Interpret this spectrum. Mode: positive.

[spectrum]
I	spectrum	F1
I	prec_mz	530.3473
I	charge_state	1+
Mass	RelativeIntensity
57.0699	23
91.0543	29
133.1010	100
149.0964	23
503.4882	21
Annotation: Ion formula C31H48NO6+; adduct and structure open. Class: Benzene and substituted derivatives. A better scan would help confirm this. Estimated probability 0.95. tR 0.7 min. CE 50.
Peak formulas, by exact mass: 57.0699 = C4H9+; 91.0543 = C7H7+; 133.1010 = C10H13+; 149.0964 = C10H13O+

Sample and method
Organism or sample type: Escherichia coli
Mass spectrometer: Thermo Orbitrap Exploris 240
Sample metadata: strain: clinical isolate; material: culture supernatant; time: 4 h; dose: 4x MIC
Project: Evaluation of in vitro pharmacodynamic drug interactions of ceftazidime-avibactam with tigecycline in ESBL- (extended spectrum beta-lactamase) and carbapenemase producing Escherichia coli
